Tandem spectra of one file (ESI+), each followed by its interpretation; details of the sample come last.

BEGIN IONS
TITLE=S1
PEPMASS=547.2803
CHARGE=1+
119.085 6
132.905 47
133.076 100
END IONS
By mass alone: 133.076 C8H9N2+, 119.085 C9H11+. Elutes at 11.9 min.

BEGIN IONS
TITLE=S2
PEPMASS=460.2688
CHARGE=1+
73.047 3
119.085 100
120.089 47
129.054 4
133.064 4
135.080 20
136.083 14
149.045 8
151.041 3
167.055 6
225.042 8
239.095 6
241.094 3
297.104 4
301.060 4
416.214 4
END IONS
By mass alone: 135.080 C9H11O+, 119.085 C9H11+. Elutes at 11.9 min.

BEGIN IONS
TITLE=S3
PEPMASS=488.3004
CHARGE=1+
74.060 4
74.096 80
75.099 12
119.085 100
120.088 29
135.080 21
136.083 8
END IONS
Candidate ion formulas, none certain: C28H42NO6+ (score 0.69, explains 64%). Under C28H42NO6+: fragments: 135.080 C9H11O+, 119.085 C9H11+. Elutes at 11.9 min.

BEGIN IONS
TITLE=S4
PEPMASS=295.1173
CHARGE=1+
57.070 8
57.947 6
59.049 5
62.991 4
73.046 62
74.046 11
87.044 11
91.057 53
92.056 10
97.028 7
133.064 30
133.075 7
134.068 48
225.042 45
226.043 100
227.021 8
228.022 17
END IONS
Likely siloxane background ion. A better scan would help confirm this. Confidence 0.93. Elutes at 11.9 min.

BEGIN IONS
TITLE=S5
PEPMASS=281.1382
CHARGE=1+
55.054 8 C4H7+
57.033 32 C3H5O+
58.037 6
61.028 24 C2H5O2+
62.032 5
69.033 46 C4H5O+
70.037 18
81.033 9 C5H5O+
83.049 21 C5H7O+ (C10H14O4 lost)
84.052 10
85.028 24 C4H5O2+ (C11H16O3 lost)
86.031 8
91.039 8 C3H7O3+ (C12H14O2 lost)
91.054 6 C7H7+ (C8H14O5 lost)
99.044 5 C5H7O2+ (C10H14O3 lost)
107.085 59 C8H11+ (C7H10O5 lost)
108.088 63
111.044 11 C6H7O2+ (C9H14O3 lost)
112.047 11
119.085 10 C9H11+ (C6H10O5 lost)
120.088 8
129.054 7 C6H9O3+ (C9H12O2 lost)
135.080 69 C9H11O+ (C6H10O4 lost)
136.083 100
162.904 6
267.998 7
END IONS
Ion formula C15H21O5+; adduct and structure open. A better scan would help confirm this. Confidence 0.97. Elutes at 11.9 min.
Chance of each structure for C15H22O6 [M+H-H2O]+: Cc1ccc(C2OC(CO)C(O)C(C(O)CO)O2)cc1C, p=24%; Cc1ccc(C2OCC(O)C(C(O)C(O)CO)O2)cc1C, p=8%; Cc1ccc(C2OCC(O)C(C(O)C(O)CO)O2)c(C)c1, p=6%; none of these, p=62%

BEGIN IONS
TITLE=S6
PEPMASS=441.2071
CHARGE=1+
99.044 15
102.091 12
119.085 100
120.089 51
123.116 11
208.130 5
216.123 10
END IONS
By mass alone: 123.116 C9H15+, 119.085 C9H11+, 102.091 C5H12NO+, 99.044 C5H7O2+. Candidate ion formulas, none certain: C17H33N2O11+ (score 0.18, explains 100%). Elutes at 11.8 min.

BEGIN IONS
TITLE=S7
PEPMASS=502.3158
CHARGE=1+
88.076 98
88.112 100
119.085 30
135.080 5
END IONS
Candidate ion formulas, none certain: C29H44NO6+ (score 0.87, explains 96%). Under C29H44NO6+: fragments: 135.080 C9H11O+, 119.085 C9H11+. Elutes at 11.9 min.

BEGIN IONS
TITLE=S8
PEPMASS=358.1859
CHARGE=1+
55.018 9 C3H3O+
73.047 7
78.966 4
99.044 100 C5H7O2+
100.047 32
161.096 5 C11H13O+ (C6H15NO6 lost)
162.100 6
191.106 21 C12H15O2+ (C5H13NO5 lost)
192.110 29
END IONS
Ion formula probably C17H28NO7+. Confidence 0.50. Elutes at 11.9 min.

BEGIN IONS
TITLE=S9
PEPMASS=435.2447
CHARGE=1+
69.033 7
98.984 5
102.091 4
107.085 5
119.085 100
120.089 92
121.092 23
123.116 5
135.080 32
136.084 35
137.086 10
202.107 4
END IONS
By mass alone: 135.080 C9H11O+, 123.116 C9H15+, 119.085 C9H11+, 107.085 C8H11+, 69.033 C4H5O+. Candidate ion formulas, none certain: C18H35N4O8+ (score 0.16, explains 81%). Elutes at 11.8 min.

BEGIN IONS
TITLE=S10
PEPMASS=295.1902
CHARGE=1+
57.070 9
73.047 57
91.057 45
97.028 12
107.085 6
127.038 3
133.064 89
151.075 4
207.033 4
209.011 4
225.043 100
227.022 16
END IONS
Ion formula probably C17H27O4+. A better scan would help confirm this. Some main peaks are unassigned, so the spectrum may be mixed. Elutes at 11.8 min.

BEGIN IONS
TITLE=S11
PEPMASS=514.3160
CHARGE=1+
83.085 5 C6H11+
100.112 100 C6H14N+
101.115 23
119.085 42 C9H11+
120.088 10
135.080 3
END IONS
Ion formula probably C30H44NO6+. Confidence 0.81. Elutes at 11.9 min.

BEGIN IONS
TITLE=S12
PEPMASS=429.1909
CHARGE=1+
73.047 6
91.057 3
98.984 11
119.085 15 C9H11+
133.065 100 C9H9O+
149.045 5 C5H9O5+
186.122 3
203.128 4
204.132 4
208.952 4
359.029 9
END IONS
Ion formula probably C24H29O7+. This ion alone may not settle the call. Confidence 0.80. Elutes at 11.9 min.

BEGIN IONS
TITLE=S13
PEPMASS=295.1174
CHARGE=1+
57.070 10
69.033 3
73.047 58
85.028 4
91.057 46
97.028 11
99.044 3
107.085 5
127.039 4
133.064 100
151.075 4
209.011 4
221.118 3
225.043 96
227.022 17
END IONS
Likely siloxane background ion. Confidence 0.95. Elutes at 11.9 min.

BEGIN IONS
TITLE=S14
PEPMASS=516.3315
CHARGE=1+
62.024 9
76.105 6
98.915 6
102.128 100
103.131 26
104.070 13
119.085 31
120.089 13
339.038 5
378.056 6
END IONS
By mass alone: 119.085 C9H11+, 104.070 C4H10NO2+, 102.128 C6H16N+. Candidate ion formulas, none certain: C30H46NO6+ (score 0.39, explains 55%). Elutes at 11.8 min.

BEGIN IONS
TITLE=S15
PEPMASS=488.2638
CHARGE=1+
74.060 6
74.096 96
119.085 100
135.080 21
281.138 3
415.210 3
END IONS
Candidate ion formulas, none certain: C27H38NO7+ (score 0.84, explains 100%). Under C27H38NO7+: fragments: 135.080 C9H11O+, 119.085 C9H11+. Elutes at 11.9 min.

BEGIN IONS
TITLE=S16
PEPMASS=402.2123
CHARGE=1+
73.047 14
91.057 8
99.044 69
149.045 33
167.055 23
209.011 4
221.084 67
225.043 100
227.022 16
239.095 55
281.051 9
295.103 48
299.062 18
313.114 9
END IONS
Likely siloxane background ion. Confidence 0.95. Elutes at 11.8 min.

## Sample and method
Sample origin: Homo sapiens
MS platform: Orbitrap Eclipse
Study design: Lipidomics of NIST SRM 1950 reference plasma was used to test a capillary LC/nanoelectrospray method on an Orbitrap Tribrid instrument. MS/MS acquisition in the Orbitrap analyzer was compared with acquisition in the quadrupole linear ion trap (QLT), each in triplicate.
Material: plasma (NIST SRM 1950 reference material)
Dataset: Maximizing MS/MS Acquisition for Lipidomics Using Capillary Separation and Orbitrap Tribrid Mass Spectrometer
